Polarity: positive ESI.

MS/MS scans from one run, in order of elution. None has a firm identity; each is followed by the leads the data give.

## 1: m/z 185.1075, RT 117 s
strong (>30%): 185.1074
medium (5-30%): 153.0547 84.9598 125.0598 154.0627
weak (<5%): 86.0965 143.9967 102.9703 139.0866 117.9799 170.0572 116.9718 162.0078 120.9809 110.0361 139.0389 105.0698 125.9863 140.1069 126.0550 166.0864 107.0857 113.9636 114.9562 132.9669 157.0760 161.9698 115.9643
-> Not annotated.

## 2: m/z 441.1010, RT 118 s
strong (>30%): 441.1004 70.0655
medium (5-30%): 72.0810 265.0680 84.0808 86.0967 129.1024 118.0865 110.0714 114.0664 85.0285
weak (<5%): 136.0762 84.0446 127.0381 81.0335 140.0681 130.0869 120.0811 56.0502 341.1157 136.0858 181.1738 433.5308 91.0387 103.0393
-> Neutral losses: C6H8O6 to 265.0680. Low-mass fragments fit 136.0762 C8H10NO+, 130.0869 C6H12NO2+, 129.1024 C6H13N2O+, 120.0811 C8H10N+, 118.0865 C5H12NO2+, 103.0393 C4H7O3+, 91.0387 C3H7O3+, 86.0967 C5H12N+, 85.0285 C4H5O2+, 84.0808 C5H10N+, 84.0446 C4H6NO+, 72.0810 C4H10N+, 70.0655 C4H8N+, 56.0502 C3H6N+. Tentative formulas, best first: C13H22N4O11P+ (91% of fragment height).

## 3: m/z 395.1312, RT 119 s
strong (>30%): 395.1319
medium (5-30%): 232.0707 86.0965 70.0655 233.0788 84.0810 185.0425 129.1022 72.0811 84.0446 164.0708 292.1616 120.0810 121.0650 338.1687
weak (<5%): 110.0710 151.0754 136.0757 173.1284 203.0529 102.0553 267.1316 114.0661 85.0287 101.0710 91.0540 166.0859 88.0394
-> Neutral losses: C6H10O5 to 233.0788. Low-mass fragments fit 121.0650 C8H9O+, 120.0810 C8H10N+, 114.0661 C4H8N3O+, 110.0710 C5H8N3+, 102.0553 C4H8NO2+, 101.0710 C4H9N2O+, 86.0965 C5H12N+, 85.0287 C4H5O2+, 84.0810 C5H10N+, 84.0446 C4H6NO+, 72.0811 C4H10N+, 70.0655 C4H8N+. Tentative formulas, best first: C15H19N6O7+ (91% of fragment height).

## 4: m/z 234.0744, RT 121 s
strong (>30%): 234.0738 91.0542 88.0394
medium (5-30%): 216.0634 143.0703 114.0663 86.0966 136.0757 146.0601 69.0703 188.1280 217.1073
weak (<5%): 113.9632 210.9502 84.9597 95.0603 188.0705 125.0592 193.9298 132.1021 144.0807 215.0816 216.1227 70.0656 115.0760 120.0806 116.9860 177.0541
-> C10H13NNaO4+; most likely C10H13NO4 as [M+Na]+. No structure assigned. Another ion of the same compound would help confirm this.
Peak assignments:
  234.0738 precursor
  216.0634 C10H11NNaO3+ loss of H2O
  146.0601 C9H8NO+ loss of CH5NaO3
  143.0703 C7H11O3+ loss of C3H2NNaO
  136.0757 C8H10NO+ loss of C2H3NaO3
  125.0592 C7H9O2+
  91.0542 C7H7+
  88.0394 C3H6NO2+
  69.0703 C5H9+

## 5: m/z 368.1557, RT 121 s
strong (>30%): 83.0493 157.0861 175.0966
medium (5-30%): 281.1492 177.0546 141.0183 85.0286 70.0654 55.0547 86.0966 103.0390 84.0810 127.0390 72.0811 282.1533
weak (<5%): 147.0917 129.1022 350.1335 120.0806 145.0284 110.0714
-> Low-mass fragments fit 157.0861 C8H13O3+, 103.0390 C4H7O3+, 86.0966 C5H12N+, 85.0286 C4H5O2+, 84.0810 C5H10N+, 83.0493 C5H7O+, 72.0811 C4H10N+, 70.0654 C4H8N+, 55.0547 C4H7+.

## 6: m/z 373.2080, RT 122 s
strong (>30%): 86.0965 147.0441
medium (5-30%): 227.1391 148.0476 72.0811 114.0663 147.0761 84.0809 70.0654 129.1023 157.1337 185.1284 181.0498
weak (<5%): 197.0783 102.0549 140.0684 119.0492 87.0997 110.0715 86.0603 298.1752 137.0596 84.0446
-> C16H29N4O6+; most likely C16H28N4O6 as [M+H]+. No structure assigned.
Peak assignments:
  227.1391 C11H19N2O3+
  185.1284 C9H17N2O2+
  181.0498 C9H9O4+
  157.1337 C8H17N2O+
  147.0761 C5H11N2O3+
  147.0441 C9H7O2+
  129.1023 C6H13N2O+
  114.0663 C4H8N3O+
  86.0965 C5H12N+
  84.0809 C5H10N+
  72.0811 C4H10N+
  70.0654 C4H8N+

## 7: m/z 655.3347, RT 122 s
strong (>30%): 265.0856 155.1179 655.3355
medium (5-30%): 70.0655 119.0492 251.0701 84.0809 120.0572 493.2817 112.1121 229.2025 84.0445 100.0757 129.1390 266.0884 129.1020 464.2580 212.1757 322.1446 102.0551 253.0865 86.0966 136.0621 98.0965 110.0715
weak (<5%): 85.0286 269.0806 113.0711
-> Neutral losses: C6H10O5 to 493.2817. Low-mass fragments fit 129.1390 C7H17N2+, 112.1121 C7H14N+, 102.0551 C4H8NO2+, 98.0965 C6H12N+, 86.0966 C5H12N+, 84.0809 C5H10N+, 84.0445 C4H6NO+, 70.0655 C4H8N+.

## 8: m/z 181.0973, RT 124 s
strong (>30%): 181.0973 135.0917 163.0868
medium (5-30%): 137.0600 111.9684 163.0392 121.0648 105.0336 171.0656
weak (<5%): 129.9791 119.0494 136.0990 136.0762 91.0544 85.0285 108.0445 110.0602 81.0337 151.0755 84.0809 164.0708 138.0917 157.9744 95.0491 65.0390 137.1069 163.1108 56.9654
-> Best ion formula, uncertain: C9H13N2O2+. The call may need more than this one scan.
Peak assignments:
  181.0973 precursor
  164.0708 C9H10NO2+ loss of NH3
  163.0868 C9H11N2O+ loss of H2O
  138.0917 C8H12NO+ loss of HNCO
  137.1069 C8H13N2+ loss of CO2
  137.0600 C8H9O2+ loss of CH4N2
  136.0762 C8H10NO+ loss of CH3NO
  135.0917 C8H11N2+ loss of CH2O2
  121.0648 C8H9O+ loss of CH4N2O
  119.0494 C8H7O+ loss of CH6N2O
  110.0602 C6H8NO+ loss of C3H5NO
  108.0445 C6H6NO+ loss of C3H7NO
  105.0336 C7H5O+ loss of C2H8N2O
  95.0491 C6H7O+ loss of C3H6N2O
  91.0544 C7H7+ loss of C2H6N2O2
  85.0285 C4H5O2+ loss of C5H8N2
  84.0809 C5H10N+ loss of C4H3NO2
  81.0337 C5H5O+
  65.0390 C5H5+
